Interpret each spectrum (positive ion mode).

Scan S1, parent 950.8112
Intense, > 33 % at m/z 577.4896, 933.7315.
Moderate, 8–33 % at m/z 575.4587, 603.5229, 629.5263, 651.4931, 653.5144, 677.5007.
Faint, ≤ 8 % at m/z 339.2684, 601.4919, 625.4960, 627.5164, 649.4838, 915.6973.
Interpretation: Tentative composition C61H108NO6+. Some main peaks are unassigned, so the spectrum may be mixed. It comes off at 27.4 min.

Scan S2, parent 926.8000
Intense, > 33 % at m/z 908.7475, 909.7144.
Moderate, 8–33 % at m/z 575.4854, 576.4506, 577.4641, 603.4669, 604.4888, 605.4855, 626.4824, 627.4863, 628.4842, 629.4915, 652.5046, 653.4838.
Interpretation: Tentative composition C59H106NO6+. What was isolated is the M+2 isotope of that ion. It comes off at 27.3 min.

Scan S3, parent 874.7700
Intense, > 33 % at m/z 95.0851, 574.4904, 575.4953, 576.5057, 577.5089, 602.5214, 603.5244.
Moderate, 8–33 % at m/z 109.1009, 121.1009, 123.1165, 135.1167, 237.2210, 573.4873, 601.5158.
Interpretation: Ion formula C55H102NO6+; adduct and structure open. What was isolated is the M+2 isotope of that ion. It comes off at 27.0 min.

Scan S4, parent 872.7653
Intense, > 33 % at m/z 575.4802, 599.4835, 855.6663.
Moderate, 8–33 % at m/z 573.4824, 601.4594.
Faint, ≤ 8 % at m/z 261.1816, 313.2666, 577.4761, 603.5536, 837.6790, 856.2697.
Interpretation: Tentative composition C55H102NO6+. Some main peaks are unassigned, so the spectrum may be mixed. It comes off at 27.0 min.

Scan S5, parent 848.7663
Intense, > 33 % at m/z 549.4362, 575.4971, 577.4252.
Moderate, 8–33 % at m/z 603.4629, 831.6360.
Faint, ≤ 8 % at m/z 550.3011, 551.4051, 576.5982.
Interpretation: Tentative composition C53H102NO6+. Some main peaks are unassigned, so the spectrum may be mixed. It comes off at 27.4 min.

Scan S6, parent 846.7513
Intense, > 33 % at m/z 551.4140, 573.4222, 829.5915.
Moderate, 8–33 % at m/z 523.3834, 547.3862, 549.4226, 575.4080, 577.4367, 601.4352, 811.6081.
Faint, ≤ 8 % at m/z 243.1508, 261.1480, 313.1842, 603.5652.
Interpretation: Ion formula C53H100NO6+; adduct and structure open. A better scan would help confirm this. Some main peaks are unassigned, so the spectrum may be mixed. It comes off at 27.3 min.

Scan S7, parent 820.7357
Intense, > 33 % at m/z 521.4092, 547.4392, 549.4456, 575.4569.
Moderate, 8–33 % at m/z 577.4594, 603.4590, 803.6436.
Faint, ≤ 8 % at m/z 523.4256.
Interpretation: Tentative composition C51H98NO6+. A better scan would help confirm this. Some main peaks are unassigned, so the spectrum may be mixed. It comes off at 26.9 min.

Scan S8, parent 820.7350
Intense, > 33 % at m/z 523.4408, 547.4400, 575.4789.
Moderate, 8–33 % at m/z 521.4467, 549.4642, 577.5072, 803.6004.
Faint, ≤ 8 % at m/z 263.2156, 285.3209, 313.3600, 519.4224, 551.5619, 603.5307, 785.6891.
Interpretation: Tentative composition C51H98NO6+. A better scan would help confirm this. Some main peaks are unassigned, so the spectrum may be mixed. It comes off at 27.1 min.

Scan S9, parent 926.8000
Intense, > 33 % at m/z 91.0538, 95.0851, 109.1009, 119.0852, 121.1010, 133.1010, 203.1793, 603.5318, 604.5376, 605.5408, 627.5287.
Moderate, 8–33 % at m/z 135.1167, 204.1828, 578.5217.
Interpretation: Ion formula C59H106NO6+; adduct and structure open. What was isolated is the M+2 isotope of that ion. Estimated probability 0.94. It comes off at 27.4 min.

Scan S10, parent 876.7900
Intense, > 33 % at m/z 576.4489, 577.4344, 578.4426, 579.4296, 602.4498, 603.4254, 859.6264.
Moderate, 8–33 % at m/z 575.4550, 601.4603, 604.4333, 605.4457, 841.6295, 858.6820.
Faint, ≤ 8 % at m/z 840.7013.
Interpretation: Tentative composition C55H104NO6+. What was isolated is the M+2 isotope of that ion. It comes off at 27.4 min.

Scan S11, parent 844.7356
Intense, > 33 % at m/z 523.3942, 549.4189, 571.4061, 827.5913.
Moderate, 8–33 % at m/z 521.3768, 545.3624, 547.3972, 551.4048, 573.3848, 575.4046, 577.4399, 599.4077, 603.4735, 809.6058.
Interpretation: Tentative composition C53H98NO6+. Some main peaks are unassigned, so the spectrum may be mixed. It comes off at 26.8 min.

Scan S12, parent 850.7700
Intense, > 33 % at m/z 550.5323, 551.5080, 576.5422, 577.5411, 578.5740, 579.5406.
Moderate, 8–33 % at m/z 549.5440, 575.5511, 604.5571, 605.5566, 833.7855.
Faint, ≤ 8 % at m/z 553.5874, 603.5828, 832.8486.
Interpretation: Tentative composition C53H102NO6+. What was isolated is the M+2 isotope of that ion. It comes off at 27.4 min.

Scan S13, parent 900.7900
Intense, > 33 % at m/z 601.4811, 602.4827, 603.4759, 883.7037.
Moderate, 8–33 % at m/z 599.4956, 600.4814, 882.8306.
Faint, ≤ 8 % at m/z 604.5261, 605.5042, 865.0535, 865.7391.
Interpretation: Ion formula C57H104NO6+; adduct and structure open. What was isolated is the M+2 isotope of that ion. It comes off at 27.1 min.

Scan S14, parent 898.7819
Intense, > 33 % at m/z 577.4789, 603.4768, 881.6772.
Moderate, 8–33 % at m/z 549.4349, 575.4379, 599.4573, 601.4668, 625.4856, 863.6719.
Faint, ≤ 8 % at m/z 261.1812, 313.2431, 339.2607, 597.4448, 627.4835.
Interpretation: Ion formula C57H104NO6+; adduct and structure open. A better scan would help confirm this. Some main peaks are unassigned, so the spectrum may be mixed. It comes off at 27.3 min.

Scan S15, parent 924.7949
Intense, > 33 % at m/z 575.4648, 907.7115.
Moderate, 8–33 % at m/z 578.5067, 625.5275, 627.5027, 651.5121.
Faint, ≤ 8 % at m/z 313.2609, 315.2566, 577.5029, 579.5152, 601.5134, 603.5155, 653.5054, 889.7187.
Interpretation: Ion formula C59H106NO6+; adduct and structure open. A better scan would help confirm this. Some main peaks are unassigned, so the spectrum may be mixed. It comes off at 27.2 min.

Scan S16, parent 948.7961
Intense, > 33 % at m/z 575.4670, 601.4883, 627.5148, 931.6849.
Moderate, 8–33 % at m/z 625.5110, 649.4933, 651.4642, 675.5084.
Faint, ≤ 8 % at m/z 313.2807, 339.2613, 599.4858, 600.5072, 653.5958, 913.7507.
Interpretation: Tentative composition C61H106NO6+. Some main peaks are unassigned, so the spectrum may be mixed. It comes off at 27.0 min.

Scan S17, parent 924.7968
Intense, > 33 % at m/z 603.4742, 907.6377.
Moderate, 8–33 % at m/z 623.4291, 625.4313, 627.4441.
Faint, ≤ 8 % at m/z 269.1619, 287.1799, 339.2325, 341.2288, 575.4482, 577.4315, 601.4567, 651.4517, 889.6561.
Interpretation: Tentative composition C59H106NO6+. Some main peaks are unassigned, so the spectrum may be mixed. It comes off at 27.4 min.

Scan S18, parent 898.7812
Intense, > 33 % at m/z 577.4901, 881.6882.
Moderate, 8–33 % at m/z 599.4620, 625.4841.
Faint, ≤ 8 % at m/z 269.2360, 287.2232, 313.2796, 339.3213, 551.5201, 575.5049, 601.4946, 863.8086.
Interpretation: Tentative composition C57H104NO6+. Some main peaks are unassigned, so the spectrum may be mixed. It comes off at 27.4 min.

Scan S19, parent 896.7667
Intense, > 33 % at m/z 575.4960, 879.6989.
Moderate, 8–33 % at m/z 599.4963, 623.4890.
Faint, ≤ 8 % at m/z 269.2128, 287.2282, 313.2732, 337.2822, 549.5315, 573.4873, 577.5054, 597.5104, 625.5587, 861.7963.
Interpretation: Ion formula C57H102NO6+; adduct and structure open. It comes off at 26.9 min.

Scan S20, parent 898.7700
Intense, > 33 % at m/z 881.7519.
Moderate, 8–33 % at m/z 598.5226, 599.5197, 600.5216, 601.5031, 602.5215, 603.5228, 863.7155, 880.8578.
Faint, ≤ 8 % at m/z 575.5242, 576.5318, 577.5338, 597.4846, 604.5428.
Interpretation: Tentative composition C57H102NO6+. What was isolated is the M+2 isotope of that ion. It comes off at 26.8 min.

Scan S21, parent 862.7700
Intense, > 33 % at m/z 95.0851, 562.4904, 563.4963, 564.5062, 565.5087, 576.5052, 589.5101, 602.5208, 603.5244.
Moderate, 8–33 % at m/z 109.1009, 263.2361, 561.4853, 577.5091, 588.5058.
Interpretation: Tentative composition C54H102NO6+. What was isolated is the M+2 isotope of that ion. It comes off at 27.3 min.

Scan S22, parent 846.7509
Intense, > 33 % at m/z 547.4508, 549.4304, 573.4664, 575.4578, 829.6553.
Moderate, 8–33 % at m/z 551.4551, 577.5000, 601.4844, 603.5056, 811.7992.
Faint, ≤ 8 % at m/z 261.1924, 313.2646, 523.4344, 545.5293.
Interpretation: Tentative composition C53H100NO6+. Some main peaks are unassigned, so the spectrum may be mixed. It comes off at 27.1 min.

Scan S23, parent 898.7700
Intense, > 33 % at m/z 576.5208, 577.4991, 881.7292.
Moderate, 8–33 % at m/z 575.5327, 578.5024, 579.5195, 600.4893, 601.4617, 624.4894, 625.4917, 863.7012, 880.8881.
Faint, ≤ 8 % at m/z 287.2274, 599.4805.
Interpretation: Ion formula C57H102NO6+; adduct and structure open. What was isolated is the M+2 isotope of that ion. It comes off at 27.0 min.

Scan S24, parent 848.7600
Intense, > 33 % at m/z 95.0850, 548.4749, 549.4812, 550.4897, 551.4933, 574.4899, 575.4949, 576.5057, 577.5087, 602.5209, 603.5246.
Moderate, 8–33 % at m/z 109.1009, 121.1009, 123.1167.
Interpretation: Tentative composition C53H100NO6+. What was isolated is the M+2 isotope of that ion. It comes off at 27.0 min.

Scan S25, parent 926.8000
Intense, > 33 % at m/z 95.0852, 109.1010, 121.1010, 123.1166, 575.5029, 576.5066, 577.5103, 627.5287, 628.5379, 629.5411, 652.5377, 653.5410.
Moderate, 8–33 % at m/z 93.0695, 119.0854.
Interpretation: Tentative composition C59H106NO6+. What was isolated is the M+2 isotope of that ion. It comes off at 27.3 min.

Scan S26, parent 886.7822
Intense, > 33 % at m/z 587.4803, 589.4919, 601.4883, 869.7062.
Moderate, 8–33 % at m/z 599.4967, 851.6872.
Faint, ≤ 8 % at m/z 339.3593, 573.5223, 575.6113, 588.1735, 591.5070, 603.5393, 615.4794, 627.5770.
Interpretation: Tentative composition C56H104NO6+. Some main peaks are unassigned, so the spectrum may be mixed. It comes off at 27.2 min.

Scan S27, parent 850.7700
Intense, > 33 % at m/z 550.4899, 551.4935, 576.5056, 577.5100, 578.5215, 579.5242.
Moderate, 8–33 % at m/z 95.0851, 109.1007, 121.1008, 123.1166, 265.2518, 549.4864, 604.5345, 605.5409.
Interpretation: Tentative composition C53H102NO6+. What was isolated is the M+2 isotope of that ion. It comes off at 27.4 min.

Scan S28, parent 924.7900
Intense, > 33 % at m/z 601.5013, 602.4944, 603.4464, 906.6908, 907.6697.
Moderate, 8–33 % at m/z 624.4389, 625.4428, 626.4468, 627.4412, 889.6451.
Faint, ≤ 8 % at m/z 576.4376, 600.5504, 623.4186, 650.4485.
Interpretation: Tentative composition C59H104NO6+. What was isolated is the M+2 isotope of that ion. It comes off at 26.9 min.

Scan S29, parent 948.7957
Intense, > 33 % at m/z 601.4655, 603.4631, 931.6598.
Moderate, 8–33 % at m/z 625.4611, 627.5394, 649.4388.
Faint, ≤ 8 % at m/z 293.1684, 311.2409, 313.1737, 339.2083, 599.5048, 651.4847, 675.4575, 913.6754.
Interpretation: Ion formula C61H106NO6+; adduct and structure open. A better scan would help confirm this. It comes off at 27.2 min.

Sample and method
Source: Homo sapiens
Mass spectrometer: LTQ Velos ETD
Clinical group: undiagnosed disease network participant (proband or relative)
Material: blood plasma
Method: LC-MS/MS lipidomics, positive mode
Project: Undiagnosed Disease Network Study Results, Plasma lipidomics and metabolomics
